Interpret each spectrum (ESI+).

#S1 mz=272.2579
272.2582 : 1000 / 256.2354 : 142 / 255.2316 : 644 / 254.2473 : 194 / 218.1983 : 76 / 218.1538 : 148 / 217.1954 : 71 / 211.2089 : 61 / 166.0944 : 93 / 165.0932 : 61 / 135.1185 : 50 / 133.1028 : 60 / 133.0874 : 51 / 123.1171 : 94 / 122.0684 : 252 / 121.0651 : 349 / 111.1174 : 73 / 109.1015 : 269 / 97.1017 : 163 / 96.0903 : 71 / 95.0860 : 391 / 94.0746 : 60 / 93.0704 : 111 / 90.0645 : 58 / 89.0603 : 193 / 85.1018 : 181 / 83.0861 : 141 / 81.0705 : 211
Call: [M+H]+ of C16H33NO2; probably Myristoyl Ethanolamide, CCCCCCCCCCCCCC(=O)NCCO or a near isomer. (p = 0.73). It comes off at 5.3 min.
Candidates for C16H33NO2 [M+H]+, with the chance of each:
Myristoyl Ethanolamide, CCCCCCCCCCCCCC(=O)NCCO 0.20
something else 0.80
Fragment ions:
m/z 81.0705 C6H9+
m/z 83.0861 C6H11+
m/z 85.1018 C6H13+
m/z 93.0704 C7H9+
m/z 95.0860 C7H11+
m/z 97.1017 C7H13+
m/z 109.1015 C8H13+
m/z 111.1174 C8H15+
m/z 123.1171 C9H15+
m/z 254.2473 C16H32NO+ loss of H2O
m/z 255.2316 C16H31O2+ loss of NH3
m/z 272.2582 precursor

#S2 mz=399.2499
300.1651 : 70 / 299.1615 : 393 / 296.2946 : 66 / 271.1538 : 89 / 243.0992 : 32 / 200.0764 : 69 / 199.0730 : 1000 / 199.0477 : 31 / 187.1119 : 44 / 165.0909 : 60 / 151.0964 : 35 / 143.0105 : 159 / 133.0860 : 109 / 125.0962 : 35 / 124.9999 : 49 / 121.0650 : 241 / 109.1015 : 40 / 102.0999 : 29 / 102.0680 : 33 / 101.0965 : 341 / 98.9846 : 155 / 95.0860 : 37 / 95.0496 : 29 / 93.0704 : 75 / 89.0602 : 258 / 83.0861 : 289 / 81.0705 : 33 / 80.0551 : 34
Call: [M+H]+ of C18H39O7P, probably Tri(butoxyethyl)phosphate, CCCCOCCOP(=O)(OCCOCCCC)OCCOCCCC. Likely class: Organic phosphoric acids and derivatives. (p = 0.87). It comes off at 5.3 min.
Candidates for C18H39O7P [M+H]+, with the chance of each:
Tri(butoxyethyl)phosphate, CCCCOCCOP(=O)(OCCOCCCC)OCCOCCCC 0.87
something else 0.13
Fragment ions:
m/z 83.0861 C6H11+
m/z 89.0602 C4H9O2+
m/z 93.0704 C7H9+
m/z 98.9846 H4O4P+
m/z 101.0965 C6H13O+ (*CCOCCCC)
m/z 109.1015 C8H13+
m/z 121.0650 C8H9O+
m/z 124.9999 C2H6O4P+
m/z 143.0105 C2H8O5P+
m/z 165.0909 C10H13O2+
m/z 187.1119 C13H15O+
m/z 199.0730 C6H16O5P+
m/z 299.1615 C12H28O6P+ (*OP(=O)(OCCOCCCC)OCCOCCCC)

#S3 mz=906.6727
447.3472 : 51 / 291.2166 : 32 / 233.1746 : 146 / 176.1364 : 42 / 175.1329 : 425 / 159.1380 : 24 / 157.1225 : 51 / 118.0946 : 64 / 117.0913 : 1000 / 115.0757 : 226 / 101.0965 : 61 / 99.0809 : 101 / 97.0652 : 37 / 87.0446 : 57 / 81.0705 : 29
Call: [M+NH4]+ of C45H92O16, probably CC(O)COC(C)COC(C)COC(C)COC(C)COC(C)COC(C)COC(C)COC(C)COC(C)COC(C)COC(C)COC(C)COC(C)COC(C)CO. Likely class: Organooxygen compounds. (p = 0.77). It comes off at 5.4 min.
Candidates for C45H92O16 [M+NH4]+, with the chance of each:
CC(O)COC(C)COC(C)COC(C)COC(C)COC(C)COC(C)COC(C)COC(C)COC(C)COC(C)COC(C)COC(C)COC(C)COC(C)CO 0.77
something else 0.23
Fragment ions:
m/z 87.0446 C4H7O2+
m/z 99.0809 C6H11O+
m/z 101.0965 C6H13O+
m/z 115.0757 C6H11O2+
m/z 117.0913 C6H13O2+
m/z 157.1225 C9H17O2+
m/z 175.1329 C9H19O3+
m/z 233.1746 C12H25O4+
m/z 447.3472 C28H47O4+

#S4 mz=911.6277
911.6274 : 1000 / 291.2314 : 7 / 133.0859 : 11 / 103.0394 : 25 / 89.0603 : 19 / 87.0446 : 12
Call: [M+Na]+ of C45H92O16, probably CC(O)COC(C)COC(C)COC(C)COC(C)COC(C)COC(C)COC(C)COC(C)COC(C)COC(C)COC(C)COC(C)COC(C)COC(C)CO. Likely class: Organooxygen compounds. This ion alone may not settle the call. (p = 0.72). It comes off at 5.4 min.
Fragment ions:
m/z 87.0446 C4H7O2+
m/z 89.0603 C4H9O2+ (*COC(C)CO)
m/z 103.0394 C4H7O3+
m/z 291.2314 C19H31O2+
m/z 911.6274 precursor

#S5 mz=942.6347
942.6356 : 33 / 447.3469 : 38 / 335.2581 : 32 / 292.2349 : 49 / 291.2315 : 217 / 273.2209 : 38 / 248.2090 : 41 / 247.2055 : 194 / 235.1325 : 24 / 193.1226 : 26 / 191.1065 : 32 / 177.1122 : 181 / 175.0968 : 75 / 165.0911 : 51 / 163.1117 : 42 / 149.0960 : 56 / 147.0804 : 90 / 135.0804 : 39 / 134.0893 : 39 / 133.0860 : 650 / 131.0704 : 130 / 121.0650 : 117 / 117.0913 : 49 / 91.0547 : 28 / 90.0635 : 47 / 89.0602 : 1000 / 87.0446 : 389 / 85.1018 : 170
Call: [M+NH4]+ of C47H88O17; a weak lead is CCCCCCCCCc1ccc(OCCOCCOCCOCCOCCOCCOCCOCCOCCOCCOCCOCCOCCOCCOCCOCCO)cc1 or something close to it. (p = 0.51). It comes off at 5.4 min.
Candidates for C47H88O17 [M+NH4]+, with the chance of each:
CCCCCCCCCc1ccc(OCCOCCOCCOCCOCCOCCOCCOCCOCCOCCOCCOCCOCCOCCOCCOCCO)cc1 0.22
something else 0.78
Fragment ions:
m/z 85.1018 C6H13+
m/z 87.0446 C4H7O2+
m/z 89.0602 C4H9O2+
m/z 117.0913 C6H13O2+
m/z 121.0650 C8H9O+
m/z 131.0704 C6H11O3+
m/z 147.0804 C10H11O+
m/z 149.0960 C10H13O+
m/z 163.1117 C11H15O+
m/z 165.0911 C10H13O2+
m/z 175.0968 C8H15O4+
m/z 177.1122 C8H17O4+
m/z 247.2055 C17H27O+
m/z 291.2315 C19H31O2+
m/z 942.6356 precursor

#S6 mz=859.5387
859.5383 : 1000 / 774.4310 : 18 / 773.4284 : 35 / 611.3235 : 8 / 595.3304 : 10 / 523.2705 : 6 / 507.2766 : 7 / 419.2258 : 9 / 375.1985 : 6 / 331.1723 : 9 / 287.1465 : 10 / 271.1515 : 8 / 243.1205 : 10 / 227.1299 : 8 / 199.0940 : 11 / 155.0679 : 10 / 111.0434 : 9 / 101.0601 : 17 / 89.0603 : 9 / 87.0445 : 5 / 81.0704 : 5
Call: [M+Na]+ of C43H80O15; a weak lead is CCCCCCCCCc1ccc(OCCOCCOCCOCCOCCOCCOCCOCCOCCOCCOCCOCCOCCOCCO)cc1 or something close to it. This ion alone may not settle the call. (p = 0.52). It comes off at 5.4 min.
Fragment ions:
m/z 81.0704 C6H9+
m/z 87.0445 C4H7O2+
m/z 89.0603 C4H9O2+
m/z 101.0601 C5H9O2+
m/z 111.0434 C6H7O2+
m/z 155.0679 C6H12NaO3+
m/z 199.0940 C8H16NaO4+
m/z 243.1205 C10H20NaO5+
m/z 271.1515 C12H24NaO5+
m/z 287.1465 C12H24NaO6+
m/z 331.1723 C14H28NaO7+
m/z 375.1985 C16H32NaO8+
m/z 419.2258 C18H36NaO9+
m/z 507.2766 C22H44NaO11+
m/z 595.3304 C26H52NaO13+
m/z 611.3235 C26H52NaO14+
m/z 773.4284 C37H66NaO15+ loss of C6H14
m/z 859.5383 precursor

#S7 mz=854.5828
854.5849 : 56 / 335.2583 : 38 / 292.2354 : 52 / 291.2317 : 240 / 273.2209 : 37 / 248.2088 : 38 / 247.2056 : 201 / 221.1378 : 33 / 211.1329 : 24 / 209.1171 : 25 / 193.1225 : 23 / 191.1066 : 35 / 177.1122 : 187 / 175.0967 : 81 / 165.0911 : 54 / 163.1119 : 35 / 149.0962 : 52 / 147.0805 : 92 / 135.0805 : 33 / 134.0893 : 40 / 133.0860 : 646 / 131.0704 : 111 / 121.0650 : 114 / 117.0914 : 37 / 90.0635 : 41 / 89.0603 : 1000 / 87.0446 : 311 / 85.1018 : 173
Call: [M+NH4]+ of C43H80O15; a weak lead is CCCCCCCCCc1ccc(OCCOCCOCCOCCOCCOCCOCCOCCOCCOCCOCCOCCOCCOCCO)cc1 or something close to it. Likely class: Phenol ethers. (p = 0.52). It comes off at 5.4 min.
Candidates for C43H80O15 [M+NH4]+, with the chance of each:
CCCCCCCCCc1ccc(OCCOCCOCCOCCOCCOCCOCCOCCOCCOCCOCCOCCOCCOCCO)cc1 0.33
CCC(C)CCC(CC)c1ccc(OCCOCCOCCOCCOCCOCCOCCOCCOCCOCCOCCOCCOCCOCCO)cc1 0.06
CCCCCCC(C)(C)c1ccc(OCCOCCOCCOCCOCCOCCOCCOCCOCCOCCOCCOCCOCCOCCO)cc1 0.04
something else 0.57
Fragment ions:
m/z 85.1018 C6H13+
m/z 87.0446 C4H7O2+
m/z 89.0603 C4H9O2+
m/z 121.0650 C8H9O+
m/z 131.0704 C6H11O3+
m/z 147.0805 C10H11O+
m/z 149.0962 C10H13O+
m/z 165.0911 C10H13O2+
m/z 175.0967 C8H15O4+
m/z 177.1122 C8H17O4+
m/z 247.2056 C17H27O+
m/z 291.2317 C19H31O2+
m/z 854.5849 precursor

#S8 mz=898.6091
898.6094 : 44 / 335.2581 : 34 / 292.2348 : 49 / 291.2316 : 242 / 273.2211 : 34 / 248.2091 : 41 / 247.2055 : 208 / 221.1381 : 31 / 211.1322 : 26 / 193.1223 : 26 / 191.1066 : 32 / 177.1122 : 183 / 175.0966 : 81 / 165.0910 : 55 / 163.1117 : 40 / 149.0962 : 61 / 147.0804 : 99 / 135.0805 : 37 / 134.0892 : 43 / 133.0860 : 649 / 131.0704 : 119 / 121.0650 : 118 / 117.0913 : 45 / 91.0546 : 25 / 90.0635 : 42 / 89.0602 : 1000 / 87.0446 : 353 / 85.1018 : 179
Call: [M+NH4]+ of C45H84O16; a weak lead is CCCCCCCCCc1ccc(OCCOCCOCCOCCOCCOCCOCCOCCOCCOCCOCCOCCOCCOCCOCCO)cc1 or something close to it. (p = 0.52). It comes off at 5.4 min.
Candidates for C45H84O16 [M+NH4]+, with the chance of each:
CCCCCCCCCc1ccc(OCCOCCOCCOCCOCCOCCOCCOCCOCCOCCOCCOCCOCCOCCOCCO)cc1 0.39
CCC(C)CCC(CC)c1ccc(OCCOCCOCCOCCOCCOCCOCCOCCOCCOCCOCCOCCOCCOCCOCCO)cc1 0.04
something else 0.57
Fragment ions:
m/z 85.1018 C6H13+
m/z 87.0446 C4H7O2+
m/z 89.0602 C4H9O2+
m/z 117.0913 C6H13O2+
m/z 121.0650 C8H9O+
m/z 131.0704 C6H11O3+
m/z 147.0804 C10H11O+
m/z 149.0962 C10H13O+
m/z 163.1117 C11H15O+
m/z 165.0910 C10H13O2+
m/z 175.0966 C8H15O4+
m/z 177.1122 C8H17O4+
m/z 247.2055 C17H27O+
m/z 291.2316 C19H31O2+
m/z 898.6094 precursor

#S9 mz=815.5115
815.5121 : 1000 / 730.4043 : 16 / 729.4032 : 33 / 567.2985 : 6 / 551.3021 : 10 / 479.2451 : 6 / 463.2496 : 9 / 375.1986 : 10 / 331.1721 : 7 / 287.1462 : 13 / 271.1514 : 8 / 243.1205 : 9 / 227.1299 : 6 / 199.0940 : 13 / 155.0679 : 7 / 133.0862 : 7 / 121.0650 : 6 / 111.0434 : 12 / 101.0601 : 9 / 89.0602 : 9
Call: Tentative composition C41H76NaO14+. (p = 0.61). It comes off at 5.4 min.
Candidates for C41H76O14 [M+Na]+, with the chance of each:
CCCCCCC(C)(C)c1ccc(OCCOCCOCCOCCOCCOCCOCCOCCOCCOCCOCCOCCOCCO)cc1 0.07
COCCOCCOCCOCCOCCOCCOCCOCCOCCOCCOCCOCCOCCOc1ccc(C(C)(C)CC(C)(C)C)cc1 (in silico) 0.05
something else 0.88
Fragment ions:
m/z 89.0602 C4H9O2+
m/z 101.0601 C5H9O2+
m/z 111.0434 C6H7O2+
m/z 121.0650 C8H9O+
m/z 155.0679 C6H12NaO3+
m/z 199.0940 C8H16NaO4+
m/z 243.1205 C10H20NaO5+
m/z 271.1514 C12H24NaO5+
m/z 287.1462 C12H24NaO6+
m/z 331.1721 C14H28NaO7+
m/z 375.1986 C16H32NaO8+
m/z 567.2985 C24H48NaO13+
m/z 729.4032 C35H62NaO14+ loss of C6H14
m/z 815.5121 precursor

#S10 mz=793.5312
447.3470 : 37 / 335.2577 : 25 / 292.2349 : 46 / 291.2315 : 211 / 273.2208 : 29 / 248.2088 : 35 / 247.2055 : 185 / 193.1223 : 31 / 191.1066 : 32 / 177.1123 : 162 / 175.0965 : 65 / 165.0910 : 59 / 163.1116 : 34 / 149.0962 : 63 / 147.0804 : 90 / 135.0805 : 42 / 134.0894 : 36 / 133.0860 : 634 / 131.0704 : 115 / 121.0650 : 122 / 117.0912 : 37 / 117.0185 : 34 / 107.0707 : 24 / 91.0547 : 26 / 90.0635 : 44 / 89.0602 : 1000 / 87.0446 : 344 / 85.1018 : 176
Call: [M+H]+ of C41H76O14; a weak lead is CCCCCCCCCc1ccc(OCCOCCOCCOCCOCCOCCOCCOCCOCCOCCOCCOCCOCCO)cc1 or something close to it. Likely class: Phenol ethers. (p = 0.52). It comes off at 5.4 min.
Candidates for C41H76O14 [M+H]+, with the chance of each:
CCCCCCCCCc1ccc(OCCOCCOCCOCCOCCOCCOCCOCCOCCOCCOCCOCCOCCO)cc1 0.31
CCC(C)CCC(CC)c1ccc(OCCOCCOCCOCCOCCOCCOCCOCCOCCOCCOCCOCCOCCO)cc1 0.05
CCCCCCC(C)(C)c1ccc(OCCOCCOCCOCCOCCOCCOCCOCCOCCOCCOCCOCCOCCO)cc1 0.03
something else 0.61
Fragment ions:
m/z 85.1018 C6H13+
m/z 87.0446 C4H7O2+
m/z 89.0602 C4H9O2+
m/z 121.0650 C8H9O+
m/z 131.0704 C6H11O3+
m/z 135.0805 C9H11O+
m/z 147.0804 C10H11O+
m/z 149.0962 C10H13O+
m/z 165.0910 C10H13O2+
m/z 175.0965 C8H15O4+
m/z 177.1123 C8H17O4+
m/z 247.2055 C17H27O+
m/z 291.2315 C19H31O2+

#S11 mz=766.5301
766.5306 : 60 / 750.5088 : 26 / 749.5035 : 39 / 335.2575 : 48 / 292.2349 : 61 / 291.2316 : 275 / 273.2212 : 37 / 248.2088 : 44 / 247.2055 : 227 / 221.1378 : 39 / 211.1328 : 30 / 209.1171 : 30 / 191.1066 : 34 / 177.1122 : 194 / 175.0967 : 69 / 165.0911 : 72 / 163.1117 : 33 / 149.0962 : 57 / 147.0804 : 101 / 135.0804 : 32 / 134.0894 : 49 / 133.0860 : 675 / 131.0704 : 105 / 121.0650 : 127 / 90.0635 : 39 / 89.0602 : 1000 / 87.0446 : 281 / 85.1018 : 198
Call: [M+NH4]+ of C39H72O13; a weak lead is CCCCCCCCCc1ccc(OCCOCCOCCOCCOCCOCCOCCOCCOCCOCCOCCOCCO)cc1 or something close to it. (p = 0.52). It comes off at 5.4 min.
Candidates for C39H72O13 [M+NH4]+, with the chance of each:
CCCCCCCCCc1ccc(OCCOCCOCCOCCOCCOCCOCCOCCOCCOCCOCCOCCO)cc1 0.33
CCCCCCC(C)(C)c1ccc(OCCOCCOCCOCCOCCOCCOCCOCCOCCOCCOCCOCCO)cc1 0.04
something else 0.63
Fragment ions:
m/z 85.1018 C6H13+
m/z 87.0446 C4H7O2+
m/z 89.0602 C4H9O2+
m/z 121.0650 C8H9O+
m/z 131.0704 C6H11O3+
m/z 147.0804 C10H11O+
m/z 149.0962 C10H13O+
m/z 165.0911 C10H13O2+
m/z 175.0967 C8H15O4+
m/z 177.1122 C8H17O4+
m/z 247.2055 C17H27O+
m/z 291.2316 C19H31O2+
m/z 335.2575 C21H35O3+
m/z 766.5306 precursor

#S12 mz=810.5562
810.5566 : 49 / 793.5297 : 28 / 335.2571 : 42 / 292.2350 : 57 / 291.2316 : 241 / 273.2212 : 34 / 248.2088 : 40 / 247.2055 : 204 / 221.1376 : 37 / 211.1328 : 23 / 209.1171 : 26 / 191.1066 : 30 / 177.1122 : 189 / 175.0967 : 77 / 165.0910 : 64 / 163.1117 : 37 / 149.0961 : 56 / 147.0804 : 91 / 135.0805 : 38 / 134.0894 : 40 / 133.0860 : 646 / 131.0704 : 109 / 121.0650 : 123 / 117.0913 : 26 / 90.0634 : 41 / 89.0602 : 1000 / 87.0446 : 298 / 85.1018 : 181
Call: [M+NH4]+ of C41H76O14; a weak lead is CCCCCCCCCc1ccc(OCCOCCOCCOCCOCCOCCOCCOCCOCCOCCOCCOCCOCCO)cc1 or something close to it. Likely class: Phenol ethers. (p = 0.52). It comes off at 5.4 min.
Candidates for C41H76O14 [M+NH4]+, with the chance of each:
CCCCCCCCCc1ccc(OCCOCCOCCOCCOCCOCCOCCOCCOCCOCCOCCOCCOCCO)cc1 0.23
CCCCCCC(C)(C)c1ccc(OCCOCCOCCOCCOCCOCCOCCOCCOCCOCCOCCOCCOCCO)cc1 0.05
CCC(C)CCC(CC)c1ccc(OCCOCCOCCOCCOCCOCCOCCOCCOCCOCCOCCOCCOCCO)cc1 0.05
CCCCCC(C)(CC)c1ccc(OCCOCCOCCOCCOCCOCCOCCOCCOCCOCCOCCOCCOCCO)cc1 0.03
something else 0.64
Fragment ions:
m/z 85.1018 C6H13+
m/z 87.0446 C4H7O2+
m/z 89.0602 C4H9O2+
m/z 121.0650 C8H9O+
m/z 131.0704 C6H11O3+
m/z 147.0804 C10H11O+
m/z 149.0961 C10H13O+
m/z 165.0910 C10H13O2+
m/z 175.0967 C8H15O4+
m/z 177.1122 C8H17O4+
m/z 247.2055 C17H27O+
m/z 291.2316 C19H31O2+
m/z 810.5566 precursor

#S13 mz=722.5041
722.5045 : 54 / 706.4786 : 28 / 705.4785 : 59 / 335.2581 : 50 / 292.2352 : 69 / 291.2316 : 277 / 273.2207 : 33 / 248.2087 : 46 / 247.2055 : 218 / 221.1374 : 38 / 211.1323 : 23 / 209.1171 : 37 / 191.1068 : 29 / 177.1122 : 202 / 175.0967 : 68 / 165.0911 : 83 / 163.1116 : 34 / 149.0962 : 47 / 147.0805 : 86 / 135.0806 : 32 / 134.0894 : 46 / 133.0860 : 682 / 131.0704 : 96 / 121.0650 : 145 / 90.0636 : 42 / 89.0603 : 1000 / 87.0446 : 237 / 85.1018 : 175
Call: [M+NH4]+ of C37H68O12; a weak lead is CCCCCCCCCc1ccc(OCCOCCOCCOCCOCCOCCOCCOCCOCCOCCOCCO)cc1 or something close to it. Likely class: Phenol ethers. (p = 0.52). It comes off at 5.4 min.
Candidates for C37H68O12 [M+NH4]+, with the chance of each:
CCCCCCCCCc1ccc(OCCOCCOCCOCCOCCOCCOCCOCCOCCOCCOCCO)cc1 0.37
CCCCCCC(C)(C)c1ccc(OCCOCCOCCOCCOCCOCCOCCOCCOCCOCCOCCO)cc1 0.11
CCC(C)CCC(CC)c1ccc(OCCOCCOCCOCCOCCOCCOCCOCCOCCOCCOCCO)cc1 0.06
something else 0.46
Fragment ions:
m/z 85.1018 C6H13+
m/z 87.0446 C4H7O2+
m/z 89.0603 C4H9O2+
m/z 121.0650 C8H9O+
m/z 131.0704 C6H11O3+
m/z 147.0805 C10H11O+
m/z 149.0962 C10H13O+
m/z 165.0911 C10H13O2+
m/z 175.0967 C8H15O4+
m/z 177.1122 C8H17O4+
m/z 247.2055 C17H27O+
m/z 291.2316 C19H31O2+
m/z 335.2581 C21H35O3+
m/z 705.4785 C37H69O12+ loss of NH3
m/z 722.5045 precursor

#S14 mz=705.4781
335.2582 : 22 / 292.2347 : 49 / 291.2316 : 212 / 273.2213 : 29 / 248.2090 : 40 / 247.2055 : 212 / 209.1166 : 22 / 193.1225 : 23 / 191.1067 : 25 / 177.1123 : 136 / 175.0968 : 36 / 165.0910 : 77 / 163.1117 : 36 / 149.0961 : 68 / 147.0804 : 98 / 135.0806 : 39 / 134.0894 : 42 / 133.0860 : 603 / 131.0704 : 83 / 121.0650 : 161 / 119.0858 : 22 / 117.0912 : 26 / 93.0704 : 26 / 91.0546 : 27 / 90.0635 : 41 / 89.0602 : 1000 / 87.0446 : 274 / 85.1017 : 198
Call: [M+H]+ of C37H68O12; a weak lead is CCCCCCCCCc1ccc(OCCOCCOCCOCCOCCOCCOCCOCCOCCOCCOCCO)cc1 or something close to it. Likely class: Phenol ethers. (p = 0.52). It comes off at 5.4 min.
Candidates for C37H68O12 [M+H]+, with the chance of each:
CCCCCCCCCc1ccc(OCCOCCOCCOCCOCCOCCOCCOCCOCCOCCOCCO)cc1 0.38
CCCCCCC(C)(C)c1ccc(OCCOCCOCCOCCOCCOCCOCCOCCOCCOCCOCCO)cc1 0.04
CCC(C)CCC(CC)c1ccc(OCCOCCOCCOCCOCCOCCOCCOCCOCCOCCOCCO)cc1 0.03
something else 0.55
Fragment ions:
m/z 85.1017 C6H13+
m/z 87.0446 C4H7O2+
m/z 89.0602 C4H9O2+
m/z 121.0650 C8H9O+
m/z 131.0704 C6H11O3+
m/z 147.0804 C10H11O+
m/z 149.0961 C10H13O+
m/z 165.0910 C10H13O2+
m/z 177.1123 C8H17O4+
m/z 247.2055 C17H27O+
m/z 291.2316 C19H31O2+

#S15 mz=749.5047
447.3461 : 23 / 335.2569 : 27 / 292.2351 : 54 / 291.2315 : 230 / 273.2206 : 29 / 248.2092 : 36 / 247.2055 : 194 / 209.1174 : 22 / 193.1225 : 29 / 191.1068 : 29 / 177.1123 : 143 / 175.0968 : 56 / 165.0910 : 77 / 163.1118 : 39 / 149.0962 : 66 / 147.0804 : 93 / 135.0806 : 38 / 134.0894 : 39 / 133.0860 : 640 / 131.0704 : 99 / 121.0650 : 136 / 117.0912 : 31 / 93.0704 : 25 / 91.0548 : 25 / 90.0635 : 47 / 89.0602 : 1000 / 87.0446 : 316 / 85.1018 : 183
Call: [M+H]+ of C39H72O13; a weak lead is CCCCCCCCCc1ccc(OCCOCCOCCOCCOCCOCCOCCOCCOCCOCCOCCOCCO)cc1 or something close to it. Likely class: Phenol ethers. (p = 0.52). It comes off at 5.4 min.
Candidates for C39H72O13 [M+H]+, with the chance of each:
CCCCCCCCCc1ccc(OCCOCCOCCOCCOCCOCCOCCOCCOCCOCCOCCOCCO)cc1 0.38
something else 0.62
Fragment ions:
m/z 85.1018 C6H13+
m/z 87.0446 C4H7O2+
m/z 89.0602 C4H9O2+
m/z 121.0650 C8H9O+
m/z 131.0704 C6H11O3+
m/z 147.0804 C10H11O+
m/z 149.0962 C10H13O+
m/z 165.0910 C10H13O2+
m/z 175.0968 C8H15O4+
m/z 177.1123 C8H17O4+
m/z 247.2055 C17H27O+
m/z 291.2315 C19H31O2+

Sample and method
Listed for the study as a whole: Homo sapiens, environmental samples
Mass spectrometer: Orbitrap (Q-Exactive)
Study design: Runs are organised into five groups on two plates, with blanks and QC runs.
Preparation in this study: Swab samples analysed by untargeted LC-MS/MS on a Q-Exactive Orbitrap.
Material: swab
Repository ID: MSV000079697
